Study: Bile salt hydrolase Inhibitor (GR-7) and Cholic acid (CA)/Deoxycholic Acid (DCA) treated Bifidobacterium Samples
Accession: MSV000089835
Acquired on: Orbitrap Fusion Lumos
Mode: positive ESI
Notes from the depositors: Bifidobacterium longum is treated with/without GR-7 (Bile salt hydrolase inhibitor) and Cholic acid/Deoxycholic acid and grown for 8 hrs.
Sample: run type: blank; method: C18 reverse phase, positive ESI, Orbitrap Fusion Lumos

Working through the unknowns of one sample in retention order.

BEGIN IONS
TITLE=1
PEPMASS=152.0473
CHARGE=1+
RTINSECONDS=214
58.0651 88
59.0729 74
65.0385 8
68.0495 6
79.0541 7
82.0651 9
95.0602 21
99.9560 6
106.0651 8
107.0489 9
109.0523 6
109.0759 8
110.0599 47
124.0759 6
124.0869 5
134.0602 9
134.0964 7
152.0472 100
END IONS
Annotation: Low-mass fragments fit 107.0489 C7H7O+, 79.0541 C6H7+, 68.0495 C4H6N+, 58.0651 C3H8N+.

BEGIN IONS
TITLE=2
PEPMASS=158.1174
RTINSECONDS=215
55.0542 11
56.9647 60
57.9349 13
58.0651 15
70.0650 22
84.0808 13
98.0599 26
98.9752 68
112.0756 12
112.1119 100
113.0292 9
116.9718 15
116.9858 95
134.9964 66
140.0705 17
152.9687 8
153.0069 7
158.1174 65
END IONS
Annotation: Likely formula C8H15NO2 ([M+H]+, ion C8H16NO2+).

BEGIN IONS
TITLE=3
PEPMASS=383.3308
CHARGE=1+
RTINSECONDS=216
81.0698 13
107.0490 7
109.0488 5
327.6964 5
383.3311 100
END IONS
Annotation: Likely formula C27H42O ([M+H]+, ion C27H43O+). Confidence 0.71.
Fragment ions: m/z 383.3311 precursor | m/z 107.0490 C7H7O+ | m/z 81.0698 C6H9+
Possible structures for C27H42O [M+H]+ (probability): 3,5-cholestadien-7-one, CC(C)CCCC(C)C1CCC2C3C(=O)C=C4C=CCCC4(C)C3CCC12C 38% | CC=CCCC1CCC(C2CCC(c3ccc(OCCCC)cc3)CC2)CC1 5% | CCCCCC1CCC(C2C=CC(COc3ccc(CCC)cc3)CC2)CC1 5% | not listed 52%

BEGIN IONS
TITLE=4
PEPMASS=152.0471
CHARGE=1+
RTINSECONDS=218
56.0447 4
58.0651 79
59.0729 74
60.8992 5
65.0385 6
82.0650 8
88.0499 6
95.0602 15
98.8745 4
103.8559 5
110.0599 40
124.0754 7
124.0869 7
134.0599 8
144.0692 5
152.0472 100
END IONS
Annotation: Low-mass fragments fit 58.0651 C3H8N+.

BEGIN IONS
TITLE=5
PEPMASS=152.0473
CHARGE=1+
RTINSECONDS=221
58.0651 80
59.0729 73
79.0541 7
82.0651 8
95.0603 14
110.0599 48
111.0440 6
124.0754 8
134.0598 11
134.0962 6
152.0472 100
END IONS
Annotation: Low-mass fragments fit 111.0440 C6H7O2+, 79.0541 C6H7+, 58.0651 C3H8N+.

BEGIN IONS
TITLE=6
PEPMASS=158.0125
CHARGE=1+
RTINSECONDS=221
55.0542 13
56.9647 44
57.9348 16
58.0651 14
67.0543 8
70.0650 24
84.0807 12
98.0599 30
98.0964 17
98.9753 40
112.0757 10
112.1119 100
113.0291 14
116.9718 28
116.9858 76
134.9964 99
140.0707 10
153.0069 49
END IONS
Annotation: Likely calcium adduct ion: CaC4H8NO3+. Confidence 0.71.

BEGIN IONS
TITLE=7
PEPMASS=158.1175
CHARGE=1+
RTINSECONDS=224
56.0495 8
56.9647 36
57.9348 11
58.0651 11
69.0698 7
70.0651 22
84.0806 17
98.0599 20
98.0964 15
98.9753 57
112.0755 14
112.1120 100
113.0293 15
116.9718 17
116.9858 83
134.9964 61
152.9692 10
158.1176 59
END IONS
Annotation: Likely formula C8H15NO2 ([M+H]+, ion C8H16NO2+).

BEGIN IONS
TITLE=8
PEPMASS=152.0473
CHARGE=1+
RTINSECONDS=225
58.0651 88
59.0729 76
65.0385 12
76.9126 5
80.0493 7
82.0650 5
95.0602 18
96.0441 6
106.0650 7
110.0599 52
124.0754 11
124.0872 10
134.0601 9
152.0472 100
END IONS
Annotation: Low-mass fragments fit 58.0651 C3H8N+.

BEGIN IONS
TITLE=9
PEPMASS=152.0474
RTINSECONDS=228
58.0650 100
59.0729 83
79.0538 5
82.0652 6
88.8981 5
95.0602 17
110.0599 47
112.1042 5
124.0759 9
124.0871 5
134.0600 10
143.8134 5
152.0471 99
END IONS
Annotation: Low-mass fragments fit 79.0538 C6H7+, 58.0650 C3H8N+.

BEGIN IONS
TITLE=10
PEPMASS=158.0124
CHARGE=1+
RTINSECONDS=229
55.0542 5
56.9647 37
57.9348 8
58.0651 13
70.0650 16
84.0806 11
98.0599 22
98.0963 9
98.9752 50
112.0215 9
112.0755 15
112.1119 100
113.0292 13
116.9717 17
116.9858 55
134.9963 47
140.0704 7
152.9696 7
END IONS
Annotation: Likely calcium adduct ion: CaC4H8NO3+. Confidence 0.71.

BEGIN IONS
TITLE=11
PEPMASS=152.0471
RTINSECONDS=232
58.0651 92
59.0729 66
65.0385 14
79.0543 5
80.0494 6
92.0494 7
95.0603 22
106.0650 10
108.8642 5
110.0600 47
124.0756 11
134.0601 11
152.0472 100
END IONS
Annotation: Low-mass fragments fit 80.0494 C5H6N+, 79.0543 C6H7+, 58.0651 C3H8N+.

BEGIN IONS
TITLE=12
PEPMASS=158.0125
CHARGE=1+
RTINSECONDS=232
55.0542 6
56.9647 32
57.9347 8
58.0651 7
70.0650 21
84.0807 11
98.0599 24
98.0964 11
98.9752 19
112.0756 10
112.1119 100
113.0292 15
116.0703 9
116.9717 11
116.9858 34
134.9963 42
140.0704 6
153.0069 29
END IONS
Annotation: Likely calcium adduct ion: CaC4H8NO3+. Confidence 0.71.

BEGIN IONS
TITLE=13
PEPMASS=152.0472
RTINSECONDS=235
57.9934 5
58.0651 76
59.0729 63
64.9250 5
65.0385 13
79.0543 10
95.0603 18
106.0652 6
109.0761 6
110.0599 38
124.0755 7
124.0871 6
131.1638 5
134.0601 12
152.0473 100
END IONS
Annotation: Low-mass fragments fit 79.0543 C6H7+, 58.0651 C3H8N+.

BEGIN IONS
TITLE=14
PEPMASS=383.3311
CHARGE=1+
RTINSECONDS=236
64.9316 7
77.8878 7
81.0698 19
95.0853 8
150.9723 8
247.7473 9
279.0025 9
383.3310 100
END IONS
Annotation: Best ion formula, uncertain: C27H43O+.

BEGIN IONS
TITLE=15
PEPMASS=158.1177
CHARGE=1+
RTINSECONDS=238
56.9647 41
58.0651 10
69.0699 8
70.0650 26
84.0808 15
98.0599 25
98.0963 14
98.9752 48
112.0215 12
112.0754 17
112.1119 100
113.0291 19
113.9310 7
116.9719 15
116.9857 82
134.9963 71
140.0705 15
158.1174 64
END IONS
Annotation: Likely formula C8H15NO2 ([M+H]+, ion C8H16NO2+).

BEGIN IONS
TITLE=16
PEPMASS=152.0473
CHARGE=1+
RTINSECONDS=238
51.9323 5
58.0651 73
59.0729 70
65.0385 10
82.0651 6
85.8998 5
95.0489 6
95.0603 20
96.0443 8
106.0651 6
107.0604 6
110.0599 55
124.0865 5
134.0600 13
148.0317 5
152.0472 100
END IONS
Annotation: Low-mass fragments fit 96.0443 C5H6NO+, 95.0489 C6H7O+, 58.0651 C3H8N+.

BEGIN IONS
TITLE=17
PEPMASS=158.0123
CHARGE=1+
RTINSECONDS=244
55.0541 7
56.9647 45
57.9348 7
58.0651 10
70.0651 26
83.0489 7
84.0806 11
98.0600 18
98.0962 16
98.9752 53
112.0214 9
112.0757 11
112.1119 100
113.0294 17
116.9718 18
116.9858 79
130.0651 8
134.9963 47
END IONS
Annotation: Likely calcium adduct ion: CaC4H8NO3+. Confidence 0.71.

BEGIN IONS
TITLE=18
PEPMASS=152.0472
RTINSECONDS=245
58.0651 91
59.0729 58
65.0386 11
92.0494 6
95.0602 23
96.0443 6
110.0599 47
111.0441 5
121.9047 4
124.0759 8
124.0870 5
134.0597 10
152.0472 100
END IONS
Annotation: Low-mass fragments fit 111.0441 C6H7O2+, 96.0443 C5H6NO+, 58.0651 C3H8N+.

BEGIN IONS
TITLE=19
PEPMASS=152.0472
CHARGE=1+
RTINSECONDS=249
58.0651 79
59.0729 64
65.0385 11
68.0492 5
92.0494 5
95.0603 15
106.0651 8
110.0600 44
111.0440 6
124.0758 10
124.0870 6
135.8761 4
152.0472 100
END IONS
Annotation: Low-mass fragments fit 111.0440 C6H7O2+, 68.0492 C4H6N+, 58.0651 C3H8N+.

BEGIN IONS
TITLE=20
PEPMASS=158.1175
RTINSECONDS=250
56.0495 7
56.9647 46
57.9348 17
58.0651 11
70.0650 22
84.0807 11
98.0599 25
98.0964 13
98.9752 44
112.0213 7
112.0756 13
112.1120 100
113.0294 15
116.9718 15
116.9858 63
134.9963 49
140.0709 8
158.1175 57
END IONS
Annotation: Likely formula C8H15NO2 ([M+H]+, ion C8H16NO2+).

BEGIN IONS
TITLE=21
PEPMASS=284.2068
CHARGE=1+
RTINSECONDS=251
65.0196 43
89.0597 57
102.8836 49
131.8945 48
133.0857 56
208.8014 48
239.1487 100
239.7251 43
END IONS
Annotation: Best ion formula, uncertain: C12H30NO6+. The call may need more than this one scan.

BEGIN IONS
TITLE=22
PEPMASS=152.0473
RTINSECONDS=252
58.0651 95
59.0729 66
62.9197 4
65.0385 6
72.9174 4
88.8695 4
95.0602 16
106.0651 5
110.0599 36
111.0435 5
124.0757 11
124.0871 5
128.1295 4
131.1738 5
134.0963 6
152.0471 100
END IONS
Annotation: Low-mass fragments fit 58.0651 C3H8N+.

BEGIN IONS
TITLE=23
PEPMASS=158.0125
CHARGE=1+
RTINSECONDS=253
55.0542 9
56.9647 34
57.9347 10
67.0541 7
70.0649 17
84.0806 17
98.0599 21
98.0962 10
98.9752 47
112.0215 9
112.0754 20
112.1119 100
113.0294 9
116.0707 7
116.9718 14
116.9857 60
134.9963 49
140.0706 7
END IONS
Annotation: Likely calcium adduct ion: CaC4H8NO3+. Confidence 0.71.

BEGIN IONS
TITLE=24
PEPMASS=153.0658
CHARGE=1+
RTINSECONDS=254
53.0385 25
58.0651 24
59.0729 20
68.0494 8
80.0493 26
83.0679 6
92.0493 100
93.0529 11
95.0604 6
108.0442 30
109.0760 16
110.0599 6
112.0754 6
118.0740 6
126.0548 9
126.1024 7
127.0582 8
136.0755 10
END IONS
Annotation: Tentatively N1-Methyl-4-pyridone-3-carboxamide, Cn1ccc(=O)c(C(N)=O)c1 or a related isomer (C7H8N2O2, [M+H]+). Confidence 0.64.
Fragment ions: m/z 126.0548 C6H8NO2+ (HCN lost) | m/z 110.0599 C6H8NO+ (HNCO lost) | m/z 109.0760 C6H9N2+ (CO2 lost) | m/z 108.0442 C6H6NO+ (CH3NO lost) | m/z 95.0604 C5H7N2+ (C2H2O2 lost) | m/z 92.0493 C6H6N+ (CH3NO2 lost) | m/z 80.0493 C5H6N+ (C2H3NO2 lost) | m/z 68.0494 C4H6N+ (C3H3NO2 lost) | m/z 53.0385 C4H5+
Possible structures for C7H8N2O2 [M+H]+ (probability): N1-Methyl-4-pyridone-3-carboxamide, Cn1ccc(=O)c(C(N)=O)c1 34% | not listed 66%

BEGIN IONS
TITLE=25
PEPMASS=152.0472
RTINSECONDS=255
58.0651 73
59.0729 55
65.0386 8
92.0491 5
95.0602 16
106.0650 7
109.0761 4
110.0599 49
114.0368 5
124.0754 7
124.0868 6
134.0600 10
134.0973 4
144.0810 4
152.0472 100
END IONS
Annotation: Low-mass fragments fit 58.0651 C3H8N+.
